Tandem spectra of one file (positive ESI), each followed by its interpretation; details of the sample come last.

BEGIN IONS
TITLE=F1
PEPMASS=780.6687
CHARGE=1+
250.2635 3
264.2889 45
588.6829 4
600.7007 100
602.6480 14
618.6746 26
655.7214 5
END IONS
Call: Ion formula C47H90NO7+; adduct and structure open. This scan alone may not settle the call. Much of the strong signal is not assigned to this ion. It comes off at 1443 s.

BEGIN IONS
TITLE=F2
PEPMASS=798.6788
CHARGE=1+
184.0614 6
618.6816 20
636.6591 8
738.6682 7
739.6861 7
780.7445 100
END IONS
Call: Tentative composition C47H92NO8+. This scan alone may not settle the call. It comes off at 1445 s.

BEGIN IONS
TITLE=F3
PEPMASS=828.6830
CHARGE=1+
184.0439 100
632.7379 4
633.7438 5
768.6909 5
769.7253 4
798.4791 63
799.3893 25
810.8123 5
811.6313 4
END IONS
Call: Ion formula C48H95NO7P+; adduct and structure open. This scan alone may not settle the call. It comes off at 1453 s.

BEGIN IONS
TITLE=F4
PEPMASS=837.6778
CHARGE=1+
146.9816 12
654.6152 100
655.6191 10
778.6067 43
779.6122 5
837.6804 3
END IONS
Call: Probably SM 42:1;O2, C47H95N2O6P, as [M+Na]+. (p = 0.82). It comes off at 1455 s.
Annotated peaks: m/z 837.6804 precursor | m/z 778.6067 C44H86NNaO6P+ (C3H9N lost) | m/z 146.9816 C2H5NaO4P+

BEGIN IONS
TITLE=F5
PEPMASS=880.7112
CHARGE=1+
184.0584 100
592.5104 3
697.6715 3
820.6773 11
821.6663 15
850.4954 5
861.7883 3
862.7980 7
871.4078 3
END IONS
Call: Tentative composition C52H99NO7P+. This scan alone may not settle the call. It comes off at 1461 s.

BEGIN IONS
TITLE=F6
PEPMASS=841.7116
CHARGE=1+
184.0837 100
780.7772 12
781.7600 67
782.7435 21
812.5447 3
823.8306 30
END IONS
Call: Tentatively the lipid SM 44:2;O2 (C49H97N2O6P, [M+H]+). It comes off at 1462 s.

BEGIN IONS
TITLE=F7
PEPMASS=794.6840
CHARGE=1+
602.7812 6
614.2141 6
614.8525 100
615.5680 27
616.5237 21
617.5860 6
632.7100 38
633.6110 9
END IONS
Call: Ion formula C48H92NO7+; adduct and structure open. This scan alone may not settle the call. Much of the strong signal is not assigned to this ion. It comes off at 1466 s.

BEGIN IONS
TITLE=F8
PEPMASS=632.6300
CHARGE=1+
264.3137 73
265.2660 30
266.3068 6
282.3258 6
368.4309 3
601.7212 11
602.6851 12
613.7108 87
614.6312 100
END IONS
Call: Ion formula C42H82NO2+; adduct and structure open. This scan alone may not settle the call. Much of the strong signal is not assigned to this ion. It comes off at 1469 s.

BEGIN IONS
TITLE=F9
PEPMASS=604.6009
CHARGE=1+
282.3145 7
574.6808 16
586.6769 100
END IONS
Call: Tentative composition C40H78NO2+. This ion alone may not settle the call. Much of the strong signal is not assigned to this ion. It comes off at 1471 s.

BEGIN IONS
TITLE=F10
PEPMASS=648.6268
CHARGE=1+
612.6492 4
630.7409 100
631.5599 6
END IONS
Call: Ion formula C42H82NO3+; adduct and structure open. This scan alone may not settle the call. Much of the strong signal is not assigned to this ion. It comes off at 1471 s.

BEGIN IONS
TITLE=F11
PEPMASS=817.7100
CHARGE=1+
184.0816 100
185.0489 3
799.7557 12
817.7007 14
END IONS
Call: Tentative composition C47H98N2O6P+. This scan alone may not settle the call. It comes off at 1473 s.

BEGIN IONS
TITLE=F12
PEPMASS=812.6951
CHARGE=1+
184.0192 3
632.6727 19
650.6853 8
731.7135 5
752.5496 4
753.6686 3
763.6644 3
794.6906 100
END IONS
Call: Tentative composition C48H94NO8+. It comes off at 1474 s.

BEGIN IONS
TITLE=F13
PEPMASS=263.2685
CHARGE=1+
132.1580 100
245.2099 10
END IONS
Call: Tentative composition C14H35N2O2+. This scan alone may not settle the call. It comes off at 1480 s.

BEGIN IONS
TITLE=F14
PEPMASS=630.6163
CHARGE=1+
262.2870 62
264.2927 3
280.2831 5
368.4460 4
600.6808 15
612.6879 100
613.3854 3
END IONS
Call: Ion formula C42H80NO2+; adduct and structure open. This scan alone may not settle the call. Much of the strong signal is not assigned to this ion. It comes off at 1481 s.

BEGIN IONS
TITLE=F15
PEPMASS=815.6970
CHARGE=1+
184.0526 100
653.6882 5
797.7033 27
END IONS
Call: Tentatively the lipid SM 42:1;O2 (C47H95N2O6P, [M+H]+). (p = 0.64). It comes off at 1484 s.
Annotated peaks: m/z 653.6882 C42H89N2O2+

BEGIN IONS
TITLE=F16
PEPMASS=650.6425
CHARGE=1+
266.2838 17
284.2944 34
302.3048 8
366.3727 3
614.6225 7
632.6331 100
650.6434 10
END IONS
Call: Tentatively the lipid Cer 42:1;O2 (C42H83NO3, [M+H]+). (p = 0.67). It comes off at 1487 s.
Annotated peaks: m/z 650.6434 precursor | m/z 632.6331 C42H82NO2+ (H2O lost) | m/z 614.6225 C42H80NO+ (2 H2O lost) | m/z 302.3048 C18H40NO2+ | m/z 284.2944 C18H38NO+ | m/z 266.2838 C18H36N+

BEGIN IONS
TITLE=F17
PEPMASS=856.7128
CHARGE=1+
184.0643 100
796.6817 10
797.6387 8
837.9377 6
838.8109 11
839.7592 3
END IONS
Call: Tentative composition C50H99NO7P+. This scan alone may not settle the call. (p = 0.79). It comes off at 1490 s.
Annotated peaks: m/z 797.6387 C47H90O7P+ (C3H9N lost)

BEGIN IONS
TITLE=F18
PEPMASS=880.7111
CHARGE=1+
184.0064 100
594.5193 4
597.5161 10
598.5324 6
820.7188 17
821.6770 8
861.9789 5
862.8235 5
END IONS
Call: Tentative composition C52H99NO7P+. This scan alone may not settle the call. (p = 0.79). It comes off at 1492 s.
Annotated peaks: m/z 821.6770 C50H94O6P+ (C2H5NO lost) | m/z 598.5324 C36H73NO3P+ | m/z 594.5193 C33H73NO5P+

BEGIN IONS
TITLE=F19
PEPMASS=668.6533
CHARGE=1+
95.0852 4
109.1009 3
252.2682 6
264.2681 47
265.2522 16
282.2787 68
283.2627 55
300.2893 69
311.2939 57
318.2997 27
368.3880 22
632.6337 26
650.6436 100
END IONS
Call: Probably Cer 42:0;O3, C42H85NO4, as [M+H]+. (p = 0.75). It comes off at 1493 s.
Annotated peaks: m/z 650.6436 C42H84NO3+ (H2O lost) | m/z 632.6337 C42H82NO2+ (2 H2O lost) | m/z 368.3880 C24H50NO+ | m/z 318.2997 C18H40NO3+ | m/z 311.2939 C20H39O2+ | m/z 300.2893 C18H38NO2+ | m/z 283.2627 C18H35O2+ | m/z 282.2787 C18H36NO+ | m/z 265.2522 C18H33O+ | m/z 264.2681 C18H34N+ | m/z 252.2682 C17H34N+ | m/z 95.0852 C7H11+

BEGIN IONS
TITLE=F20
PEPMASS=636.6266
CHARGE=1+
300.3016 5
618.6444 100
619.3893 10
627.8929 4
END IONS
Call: Tentative composition C41H82NO3+. This ion alone may not settle the call. Much of the strong signal is not assigned to this ion. It comes off at 1496 s.

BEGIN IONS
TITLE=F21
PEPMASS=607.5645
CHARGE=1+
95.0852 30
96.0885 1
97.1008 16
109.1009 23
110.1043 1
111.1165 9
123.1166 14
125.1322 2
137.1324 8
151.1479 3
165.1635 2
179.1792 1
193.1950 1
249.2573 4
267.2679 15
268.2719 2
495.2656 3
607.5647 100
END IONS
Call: Ion formula C39H75O4+; adduct and structure open. Likely class: Glycerolipids. (p = 1.00). It comes off at 1504 s.
Annotated peaks: m/z 607.5647 precursor | m/z 267.2679 C18H35O+ | m/z 249.2573 C18H33+ | m/z 179.1792 C13H23+ | m/z 165.1635 C12H21+ | m/z 151.1479 C11H19+ | m/z 137.1324 C10H17+ | m/z 125.1322 C9H17+ | m/z 123.1166 C9H15+ | m/z 111.1165 C8H15+ | m/z 109.1009 C8H13+ | m/z 97.1008 C7H13+ | m/z 95.0852 C7H11+

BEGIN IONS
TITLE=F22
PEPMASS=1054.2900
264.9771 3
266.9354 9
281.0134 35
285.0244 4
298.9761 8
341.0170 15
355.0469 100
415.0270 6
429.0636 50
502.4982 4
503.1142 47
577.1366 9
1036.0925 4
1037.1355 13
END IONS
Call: Likely siloxane background ion. This scan alone may not settle the call. (p = 0.93). It comes off at 1509 s.

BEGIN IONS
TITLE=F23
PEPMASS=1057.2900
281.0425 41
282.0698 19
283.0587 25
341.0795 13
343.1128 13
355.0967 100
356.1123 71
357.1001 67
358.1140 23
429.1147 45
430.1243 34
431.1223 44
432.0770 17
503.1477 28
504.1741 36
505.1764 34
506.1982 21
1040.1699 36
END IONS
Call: Likely siloxane background ion. This scan alone may not settle the call. (p = 0.93). It comes off at 1510 s.

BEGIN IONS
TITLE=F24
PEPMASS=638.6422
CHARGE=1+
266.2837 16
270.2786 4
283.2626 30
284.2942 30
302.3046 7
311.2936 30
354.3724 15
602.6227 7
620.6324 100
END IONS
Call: Probably Cer 41:0;O2, C41H83NO3, as [M+H]+. (p = 0.80). It comes off at 1517 s.
Annotated peaks: m/z 620.6324 C41H82NO2+ (H2O lost) | m/z 602.6227 C41H80NO+ (2 H2O lost) | m/z 354.3724 C23H48NO+ | m/z 311.2936 C20H39O2+ | m/z 302.3046 C18H40NO2+ | m/z 284.2942 C18H38NO+ | m/z 283.2626 C18H35O2+ | m/z 266.2837 C18H36N+

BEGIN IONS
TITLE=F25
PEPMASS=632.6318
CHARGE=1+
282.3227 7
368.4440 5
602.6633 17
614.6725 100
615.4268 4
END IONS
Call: Ion formula C42H82NO2+; adduct and structure open. This scan alone may not settle the call. Much of the strong signal is not assigned to this ion. It comes off at 1519 s.

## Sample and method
Organism: Homo sapiens
Mass spectrometer: LTQ Velos ETD
Method: LC-MS/MS lipidomics positive mode
Material: blood plasma
Clinical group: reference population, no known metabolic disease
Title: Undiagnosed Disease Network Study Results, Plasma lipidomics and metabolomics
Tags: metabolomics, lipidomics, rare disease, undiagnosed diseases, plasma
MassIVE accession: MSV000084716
